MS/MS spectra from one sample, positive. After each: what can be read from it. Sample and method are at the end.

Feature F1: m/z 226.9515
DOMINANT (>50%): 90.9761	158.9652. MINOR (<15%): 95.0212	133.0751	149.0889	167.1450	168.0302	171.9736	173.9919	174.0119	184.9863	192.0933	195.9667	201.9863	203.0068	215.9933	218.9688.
Reads as salt cluster ion (C3HO4F3Na3+). This scan alone may not settle the call. Eluted at 868 s.

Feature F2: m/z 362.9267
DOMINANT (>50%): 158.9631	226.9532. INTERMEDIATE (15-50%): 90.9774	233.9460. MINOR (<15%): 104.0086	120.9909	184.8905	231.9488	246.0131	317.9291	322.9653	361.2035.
Likely inorganic or metal-containing ion. Eluted at 871 s.

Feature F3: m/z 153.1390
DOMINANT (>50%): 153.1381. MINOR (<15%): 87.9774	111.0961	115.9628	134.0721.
Ion formula C9H17N2+; adduct and structure open. This scan alone may not settle the call. Eluted at 873 s.

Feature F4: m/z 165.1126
DOMINANT (>50%): 148.0854 [C8H10N3+ (loss of NH3)]	165.1119 [precursor]. INTERMEDIATE (15-50%): 124.0892. MINOR (<15%): 84.0435	125.0879	126.0714	147.0696.
Best ion formula, uncertain: C8H13N4+. This scan alone may not settle the call. Eluted at 875 s.

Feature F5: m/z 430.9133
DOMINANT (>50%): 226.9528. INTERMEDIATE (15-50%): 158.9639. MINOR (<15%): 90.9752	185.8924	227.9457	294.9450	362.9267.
Likely inorganic or metal-containing ion. Eluted at 875 s.

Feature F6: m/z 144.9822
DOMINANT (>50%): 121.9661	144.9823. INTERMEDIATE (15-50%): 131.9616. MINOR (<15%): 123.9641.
Likely inorganic or metal-containing ion. Eluted at 875 s.

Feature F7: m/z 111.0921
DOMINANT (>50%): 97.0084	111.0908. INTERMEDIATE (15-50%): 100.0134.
Best ion formula, uncertain: C6H11N2+. This scan alone may not settle the call. Eluted at 877 s.

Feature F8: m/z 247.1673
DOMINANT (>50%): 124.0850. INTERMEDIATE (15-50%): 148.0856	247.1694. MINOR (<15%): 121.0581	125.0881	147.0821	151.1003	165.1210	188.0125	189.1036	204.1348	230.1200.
Ion formula C12H19N6+; adduct and structure open. This scan alone may not settle the call. Some main peaks are unassigned, so the spectrum may be mixed. Eluted at 877 s.

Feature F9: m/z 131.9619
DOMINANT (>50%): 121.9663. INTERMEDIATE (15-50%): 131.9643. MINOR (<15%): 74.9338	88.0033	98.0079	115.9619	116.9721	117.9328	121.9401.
Likely inorganic or metal-containing ion. Eluted at 878 s.

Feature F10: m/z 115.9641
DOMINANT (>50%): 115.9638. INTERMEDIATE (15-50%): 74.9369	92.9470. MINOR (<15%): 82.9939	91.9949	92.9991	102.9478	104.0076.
Reads as nickel adduct ion (NiC2H4NO+). Eluted at 881 s.

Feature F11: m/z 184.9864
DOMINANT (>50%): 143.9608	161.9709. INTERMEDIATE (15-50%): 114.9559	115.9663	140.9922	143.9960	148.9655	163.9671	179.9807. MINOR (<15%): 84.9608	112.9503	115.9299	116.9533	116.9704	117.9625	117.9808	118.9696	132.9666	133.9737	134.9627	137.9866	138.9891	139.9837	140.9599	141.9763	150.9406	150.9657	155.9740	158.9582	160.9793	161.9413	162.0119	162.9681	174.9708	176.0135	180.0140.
Likely inorganic or metal-containing ion. This scan alone may not settle the call. Eluted at 881 s.

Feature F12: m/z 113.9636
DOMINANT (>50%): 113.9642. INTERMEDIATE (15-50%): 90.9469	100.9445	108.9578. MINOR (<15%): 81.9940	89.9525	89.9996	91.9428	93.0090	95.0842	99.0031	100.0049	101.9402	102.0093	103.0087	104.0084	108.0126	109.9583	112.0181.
Reads as iron adduct ion (FeC2H4NO+). This scan alone may not settle the call. Eluted at 883 s.

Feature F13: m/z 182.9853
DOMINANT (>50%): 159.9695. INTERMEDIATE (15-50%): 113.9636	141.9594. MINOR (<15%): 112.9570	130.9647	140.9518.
Likely inorganic or metal-containing ion. Eluted at 885 s.

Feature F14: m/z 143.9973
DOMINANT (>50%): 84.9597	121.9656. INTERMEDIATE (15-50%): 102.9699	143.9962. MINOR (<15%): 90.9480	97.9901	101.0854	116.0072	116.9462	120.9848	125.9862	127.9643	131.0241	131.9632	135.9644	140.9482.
Likely inorganic or metal-containing ion. Eluted at 887 s.

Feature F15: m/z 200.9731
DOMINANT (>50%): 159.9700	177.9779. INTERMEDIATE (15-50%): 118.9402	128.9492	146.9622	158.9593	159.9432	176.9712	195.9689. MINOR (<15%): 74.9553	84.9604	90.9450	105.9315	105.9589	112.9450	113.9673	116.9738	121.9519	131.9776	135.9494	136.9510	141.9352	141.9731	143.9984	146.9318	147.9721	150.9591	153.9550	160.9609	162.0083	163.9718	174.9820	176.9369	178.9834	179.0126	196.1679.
Likely inorganic or metal-containing ion. Eluted at 890 s.

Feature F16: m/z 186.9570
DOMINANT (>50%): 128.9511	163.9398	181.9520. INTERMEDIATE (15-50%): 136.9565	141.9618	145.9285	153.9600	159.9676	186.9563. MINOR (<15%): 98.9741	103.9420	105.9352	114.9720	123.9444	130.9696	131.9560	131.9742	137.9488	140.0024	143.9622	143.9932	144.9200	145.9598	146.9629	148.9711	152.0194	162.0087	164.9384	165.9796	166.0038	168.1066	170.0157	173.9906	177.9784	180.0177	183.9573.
Likely inorganic or metal-containing ion. Eluted at 891 s.

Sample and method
Organism or sample type: Citrus medica
MS platform: maXis 4G
Preparation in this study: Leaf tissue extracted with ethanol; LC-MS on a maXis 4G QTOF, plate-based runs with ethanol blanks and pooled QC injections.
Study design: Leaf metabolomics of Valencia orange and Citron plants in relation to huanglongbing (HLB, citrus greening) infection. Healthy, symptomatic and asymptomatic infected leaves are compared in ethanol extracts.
Extract: ethanol
Material: leaf
Strain: Citron
Study: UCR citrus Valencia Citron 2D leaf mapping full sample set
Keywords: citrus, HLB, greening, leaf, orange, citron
